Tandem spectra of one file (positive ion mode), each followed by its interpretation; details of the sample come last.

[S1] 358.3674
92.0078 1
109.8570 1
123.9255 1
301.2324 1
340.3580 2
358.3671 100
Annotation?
The ion is C22H48NO2+. RT 18.4 min. CE 25.

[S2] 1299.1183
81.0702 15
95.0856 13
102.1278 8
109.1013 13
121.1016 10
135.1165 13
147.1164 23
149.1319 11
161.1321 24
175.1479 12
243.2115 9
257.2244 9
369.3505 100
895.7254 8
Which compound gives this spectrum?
By mass alone: 135.1165 C10H15+, 121.1016 C9H13+, 109.1013 C8H13+, 102.1278 C6H16N+, 95.0856 C7H11+, 81.0702 C6H9+. RT 18.2 min. CE 25.

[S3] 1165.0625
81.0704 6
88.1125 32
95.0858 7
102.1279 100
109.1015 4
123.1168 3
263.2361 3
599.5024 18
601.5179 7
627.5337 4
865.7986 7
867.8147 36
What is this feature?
By mass alone: 102.1279 C6H16N+, 95.0858 C7H11+, 88.1125 C5H14N+, 81.0704 C6H9+. RT 18.3 min. CE 25.

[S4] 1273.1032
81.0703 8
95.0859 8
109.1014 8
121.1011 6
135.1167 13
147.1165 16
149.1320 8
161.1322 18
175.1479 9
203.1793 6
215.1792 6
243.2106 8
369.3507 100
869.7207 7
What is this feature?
By mass alone: 161.1322 C12H17+, 147.1165 C11H15+, 135.1167 C10H15+, 121.1011 C9H13+, 109.1014 C8H13+, 95.0859 C7H11+, 81.0703 C6H9+. RT 18.1 min. CE 25.

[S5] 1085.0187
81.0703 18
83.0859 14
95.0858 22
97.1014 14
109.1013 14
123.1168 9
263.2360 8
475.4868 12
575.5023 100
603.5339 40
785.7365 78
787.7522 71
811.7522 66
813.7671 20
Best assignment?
The ion is C70H134NO6+. (p = 0.95). RT 18.2 min. CE 25.
Peak assignments: m/z 811.7522 C54H99O4+; m/z 787.7522 C52H99O4+; m/z 785.7365 C52H97O4+; m/z 603.5339 C39H71O4+; m/z 475.4868 C33H63O+; m/z 123.1168 C9H15+; m/z 109.1013 C8H13+; m/z 97.1014 C7H13+; m/z 95.0858 C7H11+; m/z 83.0859 C6H11+; m/z 81.0703 C6H9+

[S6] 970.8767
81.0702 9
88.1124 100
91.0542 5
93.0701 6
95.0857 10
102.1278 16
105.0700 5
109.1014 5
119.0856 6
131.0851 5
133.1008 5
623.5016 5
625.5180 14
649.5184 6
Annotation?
Ion formula probably C60H117NNaO6+. This ion alone may not settle the call. (p = 0.88). RT 18.2 min. CE 25.
Peak assignments: m/z 133.1008 C10H13+; m/z 131.0851 C10H11+; m/z 119.0856 C9H11+; m/z 109.1014 C8H13+; m/z 105.0700 C8H9+; m/z 102.1278 C6H16N+; m/z 95.0857 C7H11+; m/z 93.0701 C7H9+; m/z 91.0542 C7H7+; m/z 88.1124 C5H14N+; m/z 81.0702 C6H9+

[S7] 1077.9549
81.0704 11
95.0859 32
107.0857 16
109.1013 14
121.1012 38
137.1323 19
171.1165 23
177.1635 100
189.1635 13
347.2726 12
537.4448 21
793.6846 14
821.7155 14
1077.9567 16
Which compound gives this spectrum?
By mass alone: 171.1165 C13H15+, 137.1323 C10H17+, 121.1012 C9H13+, 109.1013 C8H13+, 107.0857 C8H11+, 95.0859 C7H11+, 81.0704 C6H9+. RT 18.1 min. CE 25.

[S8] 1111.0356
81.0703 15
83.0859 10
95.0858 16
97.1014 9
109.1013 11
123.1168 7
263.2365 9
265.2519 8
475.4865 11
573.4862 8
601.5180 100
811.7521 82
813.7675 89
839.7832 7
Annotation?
The ion is C72H136NO6+. RT 18.2 min. CE 25.

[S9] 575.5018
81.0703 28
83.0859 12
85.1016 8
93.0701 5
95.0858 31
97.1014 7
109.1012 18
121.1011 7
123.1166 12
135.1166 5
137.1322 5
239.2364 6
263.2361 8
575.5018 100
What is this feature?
Ion formula probably C37H67O4+. This spectrum alone may not be enough to confirm it. (p = 0.64). RT 18.3 min. CE 25.
Peak assignments: m/z 575.5018 C37H67O4+ (precursor); m/z 239.2364 C16H31O+; m/z 137.1322 C10H17+; m/z 135.1166 C10H15+; m/z 123.1166 C9H15+; m/z 121.1011 C9H13+; m/z 109.1012 C8H13+; m/z 97.1014 C7H13+; m/z 95.0858 C7H11+; m/z 93.0701 C7H9+; m/z 85.1016 C6H13+; m/z 83.0859 C6H11+; m/z 81.0703 C6H9+

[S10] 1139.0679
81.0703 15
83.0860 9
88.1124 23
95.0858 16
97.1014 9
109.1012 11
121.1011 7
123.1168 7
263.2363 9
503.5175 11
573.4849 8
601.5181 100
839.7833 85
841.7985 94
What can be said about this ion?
Ion formula probably C74H140NO6+. RT 18.4 min. CE 25.

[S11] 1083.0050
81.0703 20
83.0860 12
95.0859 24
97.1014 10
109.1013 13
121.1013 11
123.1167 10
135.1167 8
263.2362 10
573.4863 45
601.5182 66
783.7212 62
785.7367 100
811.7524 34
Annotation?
Likely formula C70H128O6 ([M+NH4]+, ion C70H132NO6+). Likely class: Glycerolipids. This scan alone may not settle the call. (p = 0.86). RT 18.1 min. CE 25.
Peak assignments: m/z 811.7524 C54H99O4+; m/z 785.7367 C52H97O4+; m/z 783.7212 C52H95O4+; m/z 601.5182 C39H69O4+; m/z 135.1167 C10H15+; m/z 123.1167 C9H15+; m/z 121.1013 C9H13+; m/z 109.1013 C8H13+; m/z 97.1014 C7H13+; m/z 95.0859 C7H11+; m/z 83.0860 C6H11+; m/z 81.0703 C6H9+

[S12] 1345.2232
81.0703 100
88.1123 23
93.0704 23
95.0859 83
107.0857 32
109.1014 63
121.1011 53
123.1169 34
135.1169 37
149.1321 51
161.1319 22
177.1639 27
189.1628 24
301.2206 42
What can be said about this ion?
By mass alone: 149.1321 C11H17+, 135.1169 C10H15+, 123.1169 C9H15+, 121.1011 C9H13+, 109.1014 C8H13+, 107.0857 C8H11+, 95.0859 C7H11+, 93.0704 C7H9+, 88.1123 C5H14N+, 81.0703 C6H9+. RT 18.3 min. CE 25.

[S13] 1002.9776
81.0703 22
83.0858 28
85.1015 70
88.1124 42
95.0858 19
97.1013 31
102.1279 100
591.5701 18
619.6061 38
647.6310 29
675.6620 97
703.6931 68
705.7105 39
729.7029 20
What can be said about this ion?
By mass alone: 102.1279 C6H16N+, 97.1013 C7H13+, 95.0858 C7H11+, 88.1124 C5H14N+, 85.1015 C6H13+, 83.0858 C6H11+, 81.0703 C6H9+. RT 18.2 min. CE 25.

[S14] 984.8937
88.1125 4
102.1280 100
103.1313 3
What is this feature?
Ion formula probably C63H118NO6+. (p = 0.86). RT 18.1 min. CE 25.

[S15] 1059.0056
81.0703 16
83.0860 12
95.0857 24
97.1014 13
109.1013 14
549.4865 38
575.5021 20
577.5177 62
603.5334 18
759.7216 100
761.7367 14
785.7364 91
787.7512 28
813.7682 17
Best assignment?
Likely formula C68H128O6 ([M+NH4]+, ion C68H132NO6+). (p = 0.77). RT 18.2 min. CE 25.
Peak assignments: m/z 813.7682 C54H101O4+; m/z 785.7364 C52H97O4+; m/z 761.7367 C50H97O4+; m/z 759.7216 C50H95O4+; m/z 603.5334 C39H71O4+; m/z 109.1013 C8H13+; m/z 97.1014 C7H13+; m/z 95.0857 C7H11+; m/z 83.0860 C6H11+; m/z 81.0703 C6H9+

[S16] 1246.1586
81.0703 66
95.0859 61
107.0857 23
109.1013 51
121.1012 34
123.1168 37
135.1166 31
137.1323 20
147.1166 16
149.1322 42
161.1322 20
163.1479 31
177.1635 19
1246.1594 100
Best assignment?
Likely formula C90H148O ([M+H]+, ion C90H149O+). (p = 0.80). RT 18.1 min. CE 25.
Ranked candidates for C90H148O [M+H]+: 0.47 Dolichol-18, CC(C)=CCCC(C)=CCCC(C)=CCCC(C)=CCCC(C)=CCCC(C)=CCCC(C)=CCCC(C)=CCCC(C)=CCCC(C)=CCCC(C)=CCCC(C)=CCCC(C)=CCCC(C)=CCCC(C)=CCCC(C)=CCCC(C)=CCCC(C)CCO; 0.53 not listed
Peak assignments: m/z 1246.1594 C90H149O+ (precursor); m/z 177.1635 C13H21+; m/z 163.1479 C12H19+; m/z 161.1322 C12H17+; m/z 149.1322 C11H17+; m/z 147.1166 C11H15+; m/z 137.1323 C10H17+; m/z 135.1166 C10H15+; m/z 123.1168 C9H15+; m/z 121.1012 C9H13+; m/z 109.1013 C8H13+; m/z 107.0857 C8H11+; m/z 95.0859 C7H11+; m/z 81.0703 C6H9+

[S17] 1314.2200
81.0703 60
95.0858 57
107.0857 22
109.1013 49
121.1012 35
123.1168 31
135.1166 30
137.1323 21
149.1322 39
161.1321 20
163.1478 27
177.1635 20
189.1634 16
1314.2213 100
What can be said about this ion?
By mass alone: 163.1478 C12H19+, 161.1321 C12H17+, 149.1322 C11H17+, 137.1323 C10H17+, 135.1166 C10H15+, 123.1168 C9H15+, 121.1012 C9H13+, 109.1013 C8H13+, 107.0857 C8H11+, 95.0858 C7H11+, 81.0703 C6H9+. RT 18.3 min. CE 25.

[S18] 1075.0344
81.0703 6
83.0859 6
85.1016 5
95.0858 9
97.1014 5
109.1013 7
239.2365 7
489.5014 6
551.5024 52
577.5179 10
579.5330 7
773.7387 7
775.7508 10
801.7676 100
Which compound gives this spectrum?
Ion formula probably C69H136NO6+. RT 18.4 min. CE 25.
Peak assignments: m/z 801.7676 C53H101O4+; m/z 773.7387 C51H97O4+; m/z 239.2365 C16H31O+; m/z 109.1013 C8H13+; m/z 97.1014 C7H13+; m/z 95.0858 C7H11+; m/z 85.1016 C6H13+; m/z 83.0859 C6H11+; m/z 81.0703 C6H9+

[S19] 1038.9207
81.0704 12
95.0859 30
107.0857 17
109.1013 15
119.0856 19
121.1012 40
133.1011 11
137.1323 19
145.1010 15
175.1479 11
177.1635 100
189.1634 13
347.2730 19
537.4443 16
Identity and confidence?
Ion formula probably C65H125KNO5+. This ion alone may not settle the call. (p = 0.88). RT 18.1 min. CE 25.
Peak assignments: m/z 189.1634 C14H21+; m/z 177.1635 C13H21+; m/z 175.1479 C13H19+; m/z 145.1010 C11H13+; m/z 137.1323 C10H17+; m/z 133.1011 C10H13+; m/z 121.1012 C9H13+; m/z 119.0856 C9H11+; m/z 109.1013 C8H13+; m/z 107.0857 C8H11+; m/z 95.0859 C7H11+; m/z 81.0704 C6H9+

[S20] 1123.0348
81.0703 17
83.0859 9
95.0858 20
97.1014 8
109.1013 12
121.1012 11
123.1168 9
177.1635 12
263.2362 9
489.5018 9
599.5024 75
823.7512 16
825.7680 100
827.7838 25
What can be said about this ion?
Ion formula probably C73H136NO6+. RT 18.2 min. CE 25.
Peak assignments: m/z 827.7838 C55H103O4+; m/z 825.7680 C55H101O4+; m/z 177.1635 C13H21+; m/z 123.1168 C9H15+; m/z 121.1012 C9H13+; m/z 109.1013 C8H13+; m/z 97.1014 C7H13+; m/z 95.0858 C7H11+; m/z 83.0859 C6H11+; m/z 81.0703 C6H9+

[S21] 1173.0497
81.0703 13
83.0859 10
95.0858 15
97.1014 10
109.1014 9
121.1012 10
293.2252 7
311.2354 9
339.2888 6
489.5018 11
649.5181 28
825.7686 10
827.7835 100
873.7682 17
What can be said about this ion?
Ion formula probably C77H138NO6+. RT 18.2 min. CE 25.
Peak assignments: m/z 873.7682 C59H101O4+; m/z 827.7835 C55H103O4+; m/z 825.7686 C55H101O4+; m/z 339.2888 C21H39O3+; m/z 121.1012 C9H13+; m/z 109.1014 C8H13+; m/z 97.1014 C7H13+; m/z 95.0858 C7H11+; m/z 83.0859 C6H11+; m/z 81.0703 C6H9+

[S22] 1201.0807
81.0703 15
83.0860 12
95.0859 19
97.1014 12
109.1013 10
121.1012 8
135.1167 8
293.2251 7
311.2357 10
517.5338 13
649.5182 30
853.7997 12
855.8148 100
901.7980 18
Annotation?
Likely formula C79H138O6 ([M+NH4]+, ion C79H142NO6+). (p = 0.83). RT 18.3 min. CE 25.
Peak assignments: m/z 855.8148 C57H107O4+; m/z 853.7997 C57H105O4+; m/z 517.5338 C36H69O+; m/z 135.1167 C10H15+; m/z 121.1012 C9H13+; m/z 109.1013 C8H13+; m/z 97.1014 C7H13+; m/z 95.0859 C7H11+; m/z 83.0860 C6H11+; m/z 81.0703 C6H9+

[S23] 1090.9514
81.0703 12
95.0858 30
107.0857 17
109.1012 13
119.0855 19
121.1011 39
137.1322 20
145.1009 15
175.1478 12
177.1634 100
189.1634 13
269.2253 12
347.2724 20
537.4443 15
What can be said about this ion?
By mass alone: 145.1009 C11H13+, 137.1322 C10H17+, 121.1011 C9H13+, 119.0855 C9H11+, 109.1012 C8H13+, 107.0857 C8H11+, 95.0858 C7H11+, 81.0703 C6H9+. RT 18.1 min. CE 25.

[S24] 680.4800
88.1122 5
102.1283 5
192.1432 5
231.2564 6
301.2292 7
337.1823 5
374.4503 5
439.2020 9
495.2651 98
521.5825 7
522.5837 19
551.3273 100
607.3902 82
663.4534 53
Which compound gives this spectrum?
Likely Tris(2,4-di-tert-butylphenyl)phosphate, CC(C)(C)c1ccc(OP(=O)(Oc2ccc(C(C)(C)C)cc2C(C)(C)C)Oc2ccc(C(C)(C)C)cc2C(C)(C)C)c(C(C)(C)C)c1 or a close isomer (C42H63O4P, [M+NH4]+). (p = 0.75). RT 18.4 min. CE 25.
Ranked candidates for C42H63O4P [M+NH4]+: 0.36 Tris(2,4-di-tert-butylphenyl)phosphate, CC(C)(C)c1ccc(OP(=O)(Oc2ccc(C(C)(C)C)cc2C(C)(C)C)Oc2ccc(C(C)(C)C)cc2C(C)(C)C)c(C(C)(C)C)c1; 0.04 tris(3,5-ditert-butylphenyl) phosphate, CC(C)(C)c1cc(OP(=O)(Oc2cc(C(C)(C)C)cc(C(C)(C)C)c2)Oc2cc(C(C)(C)C)cc(C(C)(C)C)c2)cc(C(C)(C)C)c1; 0.60 not listed
Peak assignments: m/z 663.4534 C42H64O4P+ (NH3 lost); m/z 607.3902 C38H56O4P+ (C4H11N lost); m/z 551.3273 C34H48O4P+ (C8H19N lost); m/z 495.2651 C30H40O4P+ (C12H27N lost)

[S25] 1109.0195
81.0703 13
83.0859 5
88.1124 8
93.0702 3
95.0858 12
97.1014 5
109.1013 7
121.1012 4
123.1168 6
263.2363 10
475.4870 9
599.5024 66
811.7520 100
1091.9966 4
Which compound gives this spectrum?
Ion formula probably C72H134NO6+. RT 18.1 min. CE 25.
Peak assignments: m/z 1091.9966 C72H131O6+ (NH3 lost); m/z 811.7520 C54H99O4+; m/z 475.4870 C33H63O+; m/z 123.1168 C9H15+; m/z 121.1012 C9H13+; m/z 109.1013 C8H13+; m/z 97.1014 C7H13+; m/z 95.0858 C7H11+; m/z 83.0859 C6H11+; m/z 81.0703 C6H9+

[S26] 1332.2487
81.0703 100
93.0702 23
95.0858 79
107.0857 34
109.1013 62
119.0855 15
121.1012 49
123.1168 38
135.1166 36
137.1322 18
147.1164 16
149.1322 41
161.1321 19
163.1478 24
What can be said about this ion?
By mass alone: 163.1478 C12H19+, 161.1321 C12H17+, 149.1322 C11H17+, 137.1322 C10H17+, 135.1166 C10H15+, 123.1168 C9H15+, 121.1012 C9H13+, 119.0855 C9H11+, 109.1013 C8H13+, 107.0857 C8H11+, 95.0858 C7H11+, 93.0702 C7H9+, 81.0703 C6H9+. RT 18.3 min. CE 25.

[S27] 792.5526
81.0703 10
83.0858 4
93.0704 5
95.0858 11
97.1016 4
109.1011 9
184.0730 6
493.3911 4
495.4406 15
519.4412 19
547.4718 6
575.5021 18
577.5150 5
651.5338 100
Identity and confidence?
The ion is C45H79NO8P+. RT 18.4 min. CE 25.

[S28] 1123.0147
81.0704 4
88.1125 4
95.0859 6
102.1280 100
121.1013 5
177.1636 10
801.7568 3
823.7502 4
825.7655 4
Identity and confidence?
Ion formula probably C73H134NO6+. The selected precursor is its M+2 isotope peak. (p = 0.75). RT 18.1 min. CE 25.

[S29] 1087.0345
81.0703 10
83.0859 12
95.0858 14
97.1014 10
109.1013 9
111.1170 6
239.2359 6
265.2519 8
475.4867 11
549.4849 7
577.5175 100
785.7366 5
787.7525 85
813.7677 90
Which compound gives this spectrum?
Ion formula probably C70H136NO6+. (p = 0.83). RT 18.3 min. CE 25.
Peak assignments: m/z 813.7677 C54H101O4+; m/z 787.7525 C52H99O4+; m/z 785.7366 C52H97O4+; m/z 475.4867 C33H63O+; m/z 111.1170 C8H15+; m/z 109.1013 C8H13+; m/z 97.1014 C7H13+; m/z 95.0858 C7H11+; m/z 83.0859 C6H11+; m/z 81.0703 C6H9+

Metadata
Mass spectrometer: Thermo Q Exactive Plus Orbitrap
Study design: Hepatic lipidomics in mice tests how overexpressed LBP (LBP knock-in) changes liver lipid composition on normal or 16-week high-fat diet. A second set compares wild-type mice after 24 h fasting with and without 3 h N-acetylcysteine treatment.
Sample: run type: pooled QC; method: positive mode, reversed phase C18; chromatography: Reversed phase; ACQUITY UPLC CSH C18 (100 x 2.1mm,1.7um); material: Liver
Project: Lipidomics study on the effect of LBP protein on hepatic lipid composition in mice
